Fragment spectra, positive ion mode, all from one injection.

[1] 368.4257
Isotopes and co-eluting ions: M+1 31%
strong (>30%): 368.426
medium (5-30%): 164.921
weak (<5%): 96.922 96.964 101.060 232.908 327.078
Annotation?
Best ion formula, uncertain: C25H54N+. Observed at 7.2 min. Energy setting: 27.5.

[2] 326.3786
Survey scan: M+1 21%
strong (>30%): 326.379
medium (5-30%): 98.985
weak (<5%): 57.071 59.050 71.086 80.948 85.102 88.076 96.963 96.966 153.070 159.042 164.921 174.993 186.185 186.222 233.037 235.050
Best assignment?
Best ion formula, uncertain: C22H48N+. Observed at 7.2 min. Energy setting: 27.5.

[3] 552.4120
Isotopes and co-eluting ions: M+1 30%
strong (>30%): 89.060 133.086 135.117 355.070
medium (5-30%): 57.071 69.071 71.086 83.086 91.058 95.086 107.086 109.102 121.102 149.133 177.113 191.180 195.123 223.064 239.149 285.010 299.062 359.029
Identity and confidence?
Best ion formula, uncertain: C28H58NO9+. The call may need more than this one scan. Observed at 7.2 min. Energy setting: 27.5.
Peak assignments: 239.149 C10H23O6+; 195.123 C8H19O5+; 191.180 C14H23+; 177.113 C8H17O4+; 133.086 C6H13O3+; 109.102 C8H13+; 107.086 C8H11+; 95.086 C7H11+; 89.060 C4H9O2+; 83.086 C6H11+; 71.086 C5H11+; 69.071 C5H9+; 57.071 C4H9+
Structure candidates for C28H54O9 [M+NH4]+, most likely first: CCCCCCCCCCCCCOCCOCCOCCOCCOCCOC(=O)CCC(=O)OC (in silico): 0.10; not listed: 0.90

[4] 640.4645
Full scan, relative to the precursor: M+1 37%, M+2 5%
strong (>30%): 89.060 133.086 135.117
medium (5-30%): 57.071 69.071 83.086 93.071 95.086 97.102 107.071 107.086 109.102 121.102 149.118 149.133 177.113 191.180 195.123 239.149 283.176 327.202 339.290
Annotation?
Best ion formula, uncertain: C32H66NO11+. The call may need more than this one scan. Observed at 7.1 min. Energy setting: 27.5.
Peak assignments: 283.176 C12H27O7+; 195.123 C8H19O5+; 191.180 C14H23+; 177.113 C8H17O4+; 133.086 C6H13O3+; 109.102 C8H13+; 107.086 C8H11+; 107.071 C4H11O3+; 97.102 C7H13+; 95.086 C7H11+; 93.071 C7H9+; 89.060 C4H9O2+; 83.086 C6H11+; 69.071 C5H9+; 57.071 C4H9+

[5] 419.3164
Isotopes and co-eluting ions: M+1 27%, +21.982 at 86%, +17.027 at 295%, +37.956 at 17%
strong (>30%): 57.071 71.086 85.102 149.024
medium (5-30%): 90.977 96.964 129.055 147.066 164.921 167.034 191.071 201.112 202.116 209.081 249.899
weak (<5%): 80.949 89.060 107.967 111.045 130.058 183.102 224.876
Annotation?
Candidate ion formulas, none certain: C26H43O4+, score 0.84. If right, neutral C26H42O4, [M+H]+. Assuming C26H43O4+: fragments: 209.081 C11H13O4+, 201.112 C10H17O4+, 191.071 C11H11O3+, 167.034 C8H7O4+, 149.024 C8H5O3+, 147.066 C6H11O4+, 129.055 C6H9O3+, 85.102 C6H13+, 71.086 C5H11+, 57.071 C4H9+. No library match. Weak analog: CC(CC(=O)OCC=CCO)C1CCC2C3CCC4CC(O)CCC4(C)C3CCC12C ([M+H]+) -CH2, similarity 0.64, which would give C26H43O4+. Observed at 7.2 min. Energy setting: 27.5.

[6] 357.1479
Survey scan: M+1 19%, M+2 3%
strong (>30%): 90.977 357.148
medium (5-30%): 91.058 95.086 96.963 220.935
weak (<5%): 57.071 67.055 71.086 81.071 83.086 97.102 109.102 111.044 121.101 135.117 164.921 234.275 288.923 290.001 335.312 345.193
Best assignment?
Small ions: 111.044 C6H7O2+, 97.102 C7H13+, 95.086 C7H11+, 83.086 C6H11+, 81.071 C6H9+, 71.086 C5H11+, 67.055 C5H7+, 57.071 C4H9+. Formula: undetermined. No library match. Observed at 7.2 min. Energy setting: 27.5.

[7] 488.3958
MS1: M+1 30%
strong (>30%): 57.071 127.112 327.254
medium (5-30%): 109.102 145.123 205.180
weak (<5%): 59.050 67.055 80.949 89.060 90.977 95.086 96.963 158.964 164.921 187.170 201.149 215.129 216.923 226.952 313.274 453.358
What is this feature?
Best ion formula, uncertain: C27H54NO6+. Observed at 7.2 min. Energy setting: 27.5.
Peak assignments: 327.254 C19H35O4+ (C8H19NO2 lost); 205.180 C11H25O3+; 145.123 C8H17O2+; 127.112 C8H15O+; 109.102 C8H13+; 67.055 C5H7+; 57.071 C4H9+

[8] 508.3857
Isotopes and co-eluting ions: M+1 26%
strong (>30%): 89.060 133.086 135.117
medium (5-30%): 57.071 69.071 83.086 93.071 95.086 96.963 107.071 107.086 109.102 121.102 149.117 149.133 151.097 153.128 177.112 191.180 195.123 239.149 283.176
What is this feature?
C26H54NO8+; most likely C26H50O8 as [M+NH4]+. No structure assigned. Observed at 7.2 min. Energy setting: 27.5.
Peak assignments: 283.176 C12H27O7+; 239.149 C10H23O6+; 195.123 C8H19O5+; 191.180 C14H23+; 177.112 C8H17O4+; 153.128 C10H17O+; 151.097 C6H15O4+; 133.086 C6H13O3+; 109.102 C8H13+; 107.086 C8H11+; 107.071 C4H11O3+; 95.086 C7H11+; 93.071 C7H9+; 89.060 C4H9O2+; 83.086 C6H11+; 69.071 C5H9+; 57.071 C4H9+

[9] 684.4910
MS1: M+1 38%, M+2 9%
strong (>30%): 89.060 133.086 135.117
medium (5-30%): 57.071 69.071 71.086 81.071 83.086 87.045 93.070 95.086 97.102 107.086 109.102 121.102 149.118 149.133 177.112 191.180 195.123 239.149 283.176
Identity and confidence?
C34H70NO12+; most likely C34H66O12 as [M+NH4]+. No structure assigned. Observed at 7.1 min. Energy setting: 27.5.
Peak assignments: 283.176 C12H27O7+; 239.149 C10H23O6+; 195.123 C8H19O5+; 191.180 C14H23+; 177.112 C8H17O4+; 133.086 C6H13O3+; 109.102 C8H13+; 107.086 C8H11+; 97.102 C7H13+; 95.086 C7H11+; 93.070 C7H9+; 89.060 C4H9O2+; 87.045 C4H7O2+; 83.086 C6H11+; 81.071 C6H9+; 71.086 C5H11+; 69.071 C5H9+; 57.071 C4H9+
Structure candidates for C34H66O12 [M+NH4]+, most likely first: CC(C)CC(C)(C#CC(C)(CC(C)C)OCCOCCOCCOCCOCCO)OCCOCCOCCOCCOCCO: 0.35; not listed: 0.65

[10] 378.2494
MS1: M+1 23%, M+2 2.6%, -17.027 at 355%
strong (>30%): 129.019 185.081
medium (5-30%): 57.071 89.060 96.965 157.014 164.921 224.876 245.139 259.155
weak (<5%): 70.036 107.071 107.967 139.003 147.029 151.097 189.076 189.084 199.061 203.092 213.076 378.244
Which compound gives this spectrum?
[M+NH4]+ of C18H32O7, probably Tributyl citrate, CCCCOC(=O)CC(O)(CC(=O)OCCCC)C(=O)OCCCC. Observed at 7.2 min. Energy setting: 27.5.
Peak assignments: 259.155 C13H23O5+ (C5H13NO2 lost); 245.139 C12H21O5+ (piece *C(O)(CC(=O)OCCCC)C(=O)OCCCC); 203.092 C9H15O5+ (C9H21NO2 lost); 185.081 C9H13O4+ (C9H23NO3 lost); 157.014 C6H5O5+; 129.019 C5H5O4+; 89.060 C4H9O2+; 57.071 C4H9+ (piece *CCCC)
Structure candidates for C18H32O7 [M+NH4]+, most likely first: Tributyl citrate, CCCCOC(=O)CC(O)(CC(=O)OCCCC)C(=O)OCCCC: 0.73; tris(2-methylpropyl) 2-hydroxypropane-1,2,3-tricarboxylate, CC(C)COC(=O)CC(O)(CC(=O)OCC(C)C)C(=O)OCC(C)C: 0.05; dibutyl 2-(1-butylperoxyethenyl)-2-hydroxybutanedioate, C=C(OOCCCC)C(O)(CC(=O)OCCCC)C(=O)OCCCC: 0.03; not listed: 0.19

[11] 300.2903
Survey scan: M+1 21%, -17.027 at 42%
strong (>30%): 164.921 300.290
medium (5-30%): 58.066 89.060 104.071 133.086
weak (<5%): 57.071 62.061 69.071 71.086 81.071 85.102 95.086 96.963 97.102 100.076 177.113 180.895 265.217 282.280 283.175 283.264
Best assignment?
The ion is C18H38NO2+. Observed at 7.2 min. Energy setting: 27.5.
Peak assignments: 300.290 precursor; 283.264 C18H35O2+ (NH3 lost); 104.071 C4H10NO2+ (C14H28 lost); 97.102 C7H13+; 95.086 C7H11+; 85.102 C6H13+; 81.071 C6H9+; 71.086 C5H11+; 62.061 C2H8NO+; 58.066 C3H8N+; 57.071 C4H9+

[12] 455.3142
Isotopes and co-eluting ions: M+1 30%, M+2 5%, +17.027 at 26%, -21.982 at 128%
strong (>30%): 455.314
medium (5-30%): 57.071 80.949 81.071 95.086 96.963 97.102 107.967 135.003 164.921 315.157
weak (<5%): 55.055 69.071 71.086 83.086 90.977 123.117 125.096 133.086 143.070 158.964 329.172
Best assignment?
Best ion formula, uncertain: C27H44NaO4+. This scan alone may not settle the call. Observed at 7.2 min. Energy setting: 27.5.

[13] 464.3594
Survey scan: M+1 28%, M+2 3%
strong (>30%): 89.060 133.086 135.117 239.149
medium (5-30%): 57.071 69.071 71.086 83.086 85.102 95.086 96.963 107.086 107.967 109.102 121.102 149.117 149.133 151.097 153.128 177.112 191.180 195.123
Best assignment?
Best ion formula, uncertain: C24H50NO7+. The call may need more than this one scan. Observed at 7.2 min. Energy setting: 27.5.
Peak assignments: 239.149 C10H23O6+; 195.123 C8H19O5+; 191.180 C14H23+; 153.128 C10H17O+; 151.097 C6H15O4+; 109.102 C8H13+; 107.086 C8H11+; 95.086 C7H11+; 85.102 C6H13+; 83.086 C6H11+; 71.086 C5H11+; 69.071 C5H9+; 57.071 C4H9+
Structure candidates for C24H46O7 [M+NH4]+, most likely first: Tetraethylene glycol di(2-ethylhexanoate), CCCCC(CC)C(=O)OCCOCCOCCOCCOC(=O)C(CC)CCCC: 0.48; 2-[2-[2-(2-octanoyloxyethoxy)ethoxy]ethoxy]ethyl octanoate, CCCCCCCC(=O)OCCOCCOCCOCCOC(=O)CCCCCCC: 0.03; not listed: 0.49

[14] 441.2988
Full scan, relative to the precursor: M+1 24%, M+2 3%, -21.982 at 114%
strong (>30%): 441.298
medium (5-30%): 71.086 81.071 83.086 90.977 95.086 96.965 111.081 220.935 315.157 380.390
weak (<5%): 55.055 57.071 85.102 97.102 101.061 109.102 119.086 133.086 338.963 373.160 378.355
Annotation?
The ion is C26H42NaO4+. This scan alone may not settle the call. Observed at 7.2 min. Energy setting: 27.5.
Peak assignments: 441.298 precursor; 315.157 C17H24NaO4+ (C9H18 lost); 119.086 C9H11+; 111.081 C7H11O+; 109.102 C8H13+; 101.061 C5H9O2+; 97.102 C7H13+; 95.086 C7H11+; 85.102 C6H13+; 83.086 C6H11+; 81.071 C6H9+; 71.086 C5H11+; 57.071 C4H9+; 55.055 C4H7+

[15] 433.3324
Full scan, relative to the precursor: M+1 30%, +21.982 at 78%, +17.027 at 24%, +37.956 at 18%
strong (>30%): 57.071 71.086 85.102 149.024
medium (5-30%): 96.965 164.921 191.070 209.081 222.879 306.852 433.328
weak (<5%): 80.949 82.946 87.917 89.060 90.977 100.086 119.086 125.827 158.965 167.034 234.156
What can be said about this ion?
C27H45O4+; most likely C27H44O4 as [M+H]+. No structure assigned. Likely class: Benzene and substituted derivatives. Observed at 7.2 min. Energy setting: 27.5.
Peak assignments: 433.328 precursor; 209.081 C11H13O4+; 191.070 C11H11O3+; 167.034 C8H7O4+; 149.024 C8H5O3+; 85.102 C6H13+; 71.086 C5H11+; 57.071 C4H9+
Structure candidates for C27H44O4 [M+H]+, most likely first: CC(C)CCCCCCCOC(=O)c1ccccc1C(=O)OCCCCCCC(C)C: 0.14; 2-O-decyl 1-O-nonyl benzene-1,2-dicarboxylate, CCCCCCCCCCOC(=O)c1ccccc1C(=O)OCCCCCCCCC: 0.09; not listed: 0.77

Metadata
Source: Homo sapiens
Mass spectrometer: Thermo Q Exactive Orbitrap
Clinical group: healthy
Extract: hexane phase (neutral lipids)
Material: adipose tissue
Sample: sample source: Abdominal WAT; extraction phase: HEX; chromatography: Reversed phase; Thermo Accucore C18 (150 x 2.1mm,2.6um)
Study: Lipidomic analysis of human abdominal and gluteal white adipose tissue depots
